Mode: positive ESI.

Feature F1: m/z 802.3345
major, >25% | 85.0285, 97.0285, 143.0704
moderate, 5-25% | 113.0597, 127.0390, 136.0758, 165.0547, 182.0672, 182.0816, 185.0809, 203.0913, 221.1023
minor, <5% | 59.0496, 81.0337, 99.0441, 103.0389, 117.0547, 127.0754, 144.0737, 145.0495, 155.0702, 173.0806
By mass alone: 143.0704 C7H11O3+, 136.0758 C8H10NO+, 127.0390 C6H7O3+, 113.0597 C6H9O2+, 97.0285 C5H5O2+, 85.0285 C4H5O2+. No confident formula. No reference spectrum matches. RT 25 s.

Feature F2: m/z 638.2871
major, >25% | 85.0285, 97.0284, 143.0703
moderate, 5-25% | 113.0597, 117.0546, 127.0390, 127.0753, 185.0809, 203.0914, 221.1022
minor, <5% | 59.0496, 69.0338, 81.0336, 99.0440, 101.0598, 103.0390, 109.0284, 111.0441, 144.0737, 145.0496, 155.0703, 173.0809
Peaks explained: 203.0914 C9H15O5+, 185.0809 C9H13O4+, 143.0703 C7H11O3+, 127.0390 C6H7O3+, 97.0284 C5H5O2+, 85.0285 C4H5O2+. C24H48NO18+; most likely C24H44O18 as [M+NH4]+. No structure assigned. Likely class: Organooxygen compounds. Confidence 0.89. RT 26 s.

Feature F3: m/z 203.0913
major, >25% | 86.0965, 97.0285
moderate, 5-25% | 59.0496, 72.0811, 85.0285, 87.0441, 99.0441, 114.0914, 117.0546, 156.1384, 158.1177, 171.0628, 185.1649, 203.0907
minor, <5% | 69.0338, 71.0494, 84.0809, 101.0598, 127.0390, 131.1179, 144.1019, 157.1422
By mass alone: 117.0546 C5H9O3+, 99.0441 C5H7O2+, 97.0285 C5H5O2+, 87.0441 C4H7O2+, 85.0285 C4H5O2+, 72.0811 C4H10N+, 59.0496 C3H7O+. No confident formula. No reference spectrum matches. RT 27 s.

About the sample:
Organism: Homo sapiens
Instrument: Q Exactive
Study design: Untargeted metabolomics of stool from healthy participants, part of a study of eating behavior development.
Method: C18 RP-UHPLC, Q Exactive, positive mode
Extract: ethanol-water (9:1)
Material: stool
Clinical group: healthy
Data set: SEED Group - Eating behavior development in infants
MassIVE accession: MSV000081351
